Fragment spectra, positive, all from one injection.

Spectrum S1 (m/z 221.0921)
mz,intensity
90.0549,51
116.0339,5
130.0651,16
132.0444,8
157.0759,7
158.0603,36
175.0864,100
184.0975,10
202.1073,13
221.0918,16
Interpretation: Tentatively Oxindolylalanine, NC(CC1C(=O)Nc2ccccc21)C(=O)O (C11H12N2O3, [M+H]+). Observed at 0.5 min.
Candidates for C11H12N2O3 [M+H]+, with the chance of each: Oxindolylalanine, NC(CC1C(=O)Nc2ccccc21)C(=O)O, p=56%; 2-(3-amino-2-oxo-3,4-dihydro-1H-quinolin-4-yl)acetic acid, NC1C(=O)Nc2ccccc2C1CC(=O)O, p=4%; 2-amino-3-(3-hydroxyindol-3-yl)propanoic acid, NC(CC1(O)C=Nc2ccccc21)C(=O)O, p=4%; O=C(O)C1CC2(O)c3ccccc3NC2N1, p=4%; none of these, p=32%
Peak formulas, by exact mass: 90.0549 C3H8NO2+; 116.0339 C4H6NO3+; 130.0651 C9H8N+; 132.0444 C8H6NO+; 157.0759 C10H9N2+; 158.0603 C10H8NO+; 175.0864 C10H11N2O+; 221.0918 C11H13N2O3+ precursor

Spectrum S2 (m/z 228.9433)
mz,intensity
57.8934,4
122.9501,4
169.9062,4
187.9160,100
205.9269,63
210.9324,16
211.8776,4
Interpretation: Likely inorganic or metal-containing ion. Observed at 0.5 min.

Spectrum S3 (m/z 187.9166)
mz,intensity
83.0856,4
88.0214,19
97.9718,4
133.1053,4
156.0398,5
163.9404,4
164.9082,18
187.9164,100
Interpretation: Likely inorganic or metal-containing ion. This scan alone may not settle the call. Observed at 0.5 min.

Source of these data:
Sample origin: Mus musculus
Acquired on: Q Exactive
Study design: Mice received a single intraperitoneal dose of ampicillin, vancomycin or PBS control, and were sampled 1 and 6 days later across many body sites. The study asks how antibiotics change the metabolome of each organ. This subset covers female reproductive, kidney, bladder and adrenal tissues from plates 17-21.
Run details: sex: female; material: ovary; extract: methanol-water (1:1); method: C18 reverse phase, positive ESI, Q Exactive
Title: ABX 3D Mouse Plates 17-21
Repository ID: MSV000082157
